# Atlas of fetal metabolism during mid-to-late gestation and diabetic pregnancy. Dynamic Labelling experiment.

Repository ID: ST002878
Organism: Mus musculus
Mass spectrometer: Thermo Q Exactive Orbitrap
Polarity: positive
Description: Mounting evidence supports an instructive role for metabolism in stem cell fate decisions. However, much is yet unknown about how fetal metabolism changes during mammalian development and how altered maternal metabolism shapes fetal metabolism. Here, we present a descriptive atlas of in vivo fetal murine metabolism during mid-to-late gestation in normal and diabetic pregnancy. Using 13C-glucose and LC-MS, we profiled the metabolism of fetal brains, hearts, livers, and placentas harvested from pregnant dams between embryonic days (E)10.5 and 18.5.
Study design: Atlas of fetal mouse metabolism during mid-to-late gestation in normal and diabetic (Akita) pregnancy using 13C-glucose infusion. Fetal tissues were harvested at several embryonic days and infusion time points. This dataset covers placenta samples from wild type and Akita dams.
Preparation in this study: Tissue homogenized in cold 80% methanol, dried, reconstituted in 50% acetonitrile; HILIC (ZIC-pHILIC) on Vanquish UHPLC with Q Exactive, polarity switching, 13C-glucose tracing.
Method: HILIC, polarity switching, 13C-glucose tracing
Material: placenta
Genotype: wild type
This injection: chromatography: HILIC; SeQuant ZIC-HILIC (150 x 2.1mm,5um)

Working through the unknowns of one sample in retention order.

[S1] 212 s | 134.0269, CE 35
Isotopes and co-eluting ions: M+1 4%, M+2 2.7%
88.0221: I = 100 (C3H6NS+ (loss of CH2O2))
134.0271: I = 22 (C4H8NO2S+ (precursor))
105.0008: I = 4
86.9905: I = 4
58.9958: I = 2
Call: Tentatively Thiazolidine-4-carboxylic acid, O=C(O)C1CSCN1 or a related isomer (C4H7NO2S, [M+H]+). Estimated probability 0.62.
Possible structures for C4H7NO2S [M+H]+ (probability): Thiazolidine-4-carboxylic acid, O=C(O)C1CSCN1, p=0.42 | other, p=0.58

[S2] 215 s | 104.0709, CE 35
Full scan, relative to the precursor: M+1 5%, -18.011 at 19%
86.0606: I = 100 (C4H8NO+ (loss of H2O))
104.0713: I = 65 (C4H10NO2+ (precursor))
58.0659: I = 54 (C3H8N+ (loss of CH2O2))
62.9298: I = 35
57.0344: I = 22 (C3H5O+ (loss of CH5NO))
86.0418: I = 13
Call: C4H10NO2+; most likely C4H9NO2 as [M+H]+. No structure assigned. Estimated probability 0.77.
Possible structures for C4H9NO2 [M+H]+ (probability): 3-aminoisobutanoic acid, CC(CN)C(=O)O, p=0.38 | 3-amino-1-hydroxybutan-2-one, CC(N)C(=O)CO, p=0.03 | other, p=0.59

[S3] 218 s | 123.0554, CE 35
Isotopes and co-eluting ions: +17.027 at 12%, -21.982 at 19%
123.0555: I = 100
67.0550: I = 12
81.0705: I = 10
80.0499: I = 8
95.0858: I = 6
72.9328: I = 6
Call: [M+H]+ of C6H6N2O; probably Nicotinamide, NC(=O)c1cccnc1 or a near isomer.

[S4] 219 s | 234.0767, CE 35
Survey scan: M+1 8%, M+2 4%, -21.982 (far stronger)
144.9930: I = 100 (C3H6NaO3S+ (loss of C4H11NO))
234.0771: I = 29 (C7H17NNaO4S+ (precursor))
186.0194: I = 21
112.0736: I = 18 (C4H11NNaO+ (loss of C3H6O3S))
85.0291: I = 3
211.0699: I = 2
145.9728: I = 2
150.0446: I = 2
56.9079: I = 2
Call: [M+Na]+ of C7H17NO4S; best candidate, uncertain: C[N+](C)(CCO)CCCS(=O)(=O)[O-]. Estimated probability 0.52.
Possible structures for C7H17NO4S [M+Na]+ (probability): C[N+](C)(CCO)CCCS(=O)(=O)[O-], p=0.52 | other, p=0.48

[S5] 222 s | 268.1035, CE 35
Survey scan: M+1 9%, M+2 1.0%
136.0618: I = 100 (C5H6N5+ (loss of C5H8O4))
268.1047: I = 2 (C10H14N5O4+ (precursor))
Call: [M+H]+ of C10H13N5O4; probably Adenosine, Nc1ncnc2c1ncn2C1OC(CO)C(O)C1O or a near isomer. This scan alone may not settle the call. Estimated probability 0.71.
Possible structures for C10H13N5O4 [M+H]+ (probability): Adenosine, Nc1ncnc2c1ncn2C1OC(CO)C(O)C1O, p=0.44 | other, p=0.56

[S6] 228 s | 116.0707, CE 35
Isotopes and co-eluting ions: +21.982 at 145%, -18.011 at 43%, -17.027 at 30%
116.0709: I = 100 (C5H10NO2+ (precursor))
70.0658: I = 97 (C4H8N+ (loss of CH2O2))
88.0762: I = 33 (C4H10NO+ (loss of CO))
71.0693: I = 24
90.9750: I = 23
Call: C5H10NO2+; most likely C5H9NO2 as [M+H]+. No structure assigned. Estimated probability 0.72.
Possible structures for C5H9NO2 [M+H]+ (probability): Proline, O=C(O)C1CCCN1, p=0.27 | 2-amino-3-methylbut-3-enoic acid, C=C(C)C(N)C(=O)O, p=0.03 | other, p=0.70

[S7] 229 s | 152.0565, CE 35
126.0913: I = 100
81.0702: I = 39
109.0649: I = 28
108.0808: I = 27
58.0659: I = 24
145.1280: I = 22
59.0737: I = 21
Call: Unassigned. The spectrum may be mixed.

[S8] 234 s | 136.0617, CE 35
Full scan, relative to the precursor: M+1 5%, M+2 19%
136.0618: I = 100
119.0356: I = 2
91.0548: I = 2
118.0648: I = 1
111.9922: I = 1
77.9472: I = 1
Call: The ion is C5H6N5+.

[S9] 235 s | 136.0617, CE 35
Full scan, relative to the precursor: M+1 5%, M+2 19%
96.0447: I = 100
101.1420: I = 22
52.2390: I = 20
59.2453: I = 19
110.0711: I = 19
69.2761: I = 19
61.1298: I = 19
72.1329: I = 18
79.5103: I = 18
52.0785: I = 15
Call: The ion is C5H6N5+. This scan alone may not settle the call. Much of the strong signal is not assigned to this ion.

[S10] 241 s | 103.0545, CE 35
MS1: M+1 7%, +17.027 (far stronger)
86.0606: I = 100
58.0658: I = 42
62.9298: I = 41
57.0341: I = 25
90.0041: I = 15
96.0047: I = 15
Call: Ion formula probably C8H7+. Another ion of the same compound would help confirm this. Much of the strong signal is not assigned to this ion.

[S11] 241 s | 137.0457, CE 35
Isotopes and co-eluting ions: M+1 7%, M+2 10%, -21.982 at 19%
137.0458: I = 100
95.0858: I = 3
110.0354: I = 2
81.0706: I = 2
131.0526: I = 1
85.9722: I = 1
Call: Ion formula probably C5H5N4O+.

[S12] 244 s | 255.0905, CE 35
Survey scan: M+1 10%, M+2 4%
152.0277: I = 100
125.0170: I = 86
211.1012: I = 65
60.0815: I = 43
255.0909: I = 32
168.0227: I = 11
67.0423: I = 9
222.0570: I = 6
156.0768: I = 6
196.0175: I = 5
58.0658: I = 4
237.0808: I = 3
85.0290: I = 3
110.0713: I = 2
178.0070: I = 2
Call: Losses from the precursor: CO2 to 211.1012. Ranked ion formulas (unconfirmed): C10H15N4O2S+, score 0.87. Assuming C10H15N4O2S+: main product ions: 211.1012 C9H15N4S+, 196.0175 C7H6N3O2S+, 168.0227 C6H6N3OS+, 156.0768 C6H10N3O2+, 152.0277 C6H6N3S+, 125.0170 C5H5N2S+, 60.0815 C3H10N+.

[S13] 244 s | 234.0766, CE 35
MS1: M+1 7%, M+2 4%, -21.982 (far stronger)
144.9930: I = 100 (C3H6NaO3S+ (loss of C4H11NO))
234.0765: I = 34 (C7H17NNaO4S+ (precursor))
112.0736: I = 22 (C4H11NNaO+ (loss of C3H6O3S))
186.0195: I = 19
163.0036: I = 4
210.9009: I = 2
231.2113: I = 2
Call: [M+Na]+ of C7H17NO4S; best candidate, uncertain: C[N+](C)(CCO)CCCS(=O)(=O)[O-]. Likely class: Organic sulfonic acids and derivatives. Estimated probability 0.53.
Possible structures for C7H17NO4S [M+Na]+ (probability): C[N+](C)(CCO)CCCS(=O)(=O)[O-], p=0.53 | other, p=0.47

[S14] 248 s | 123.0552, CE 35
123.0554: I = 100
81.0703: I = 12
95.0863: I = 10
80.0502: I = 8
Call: The ion is C6H7N2O+.

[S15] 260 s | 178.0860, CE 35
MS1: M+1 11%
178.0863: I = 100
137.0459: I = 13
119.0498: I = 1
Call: Ion formula probably C10H12NO2+.
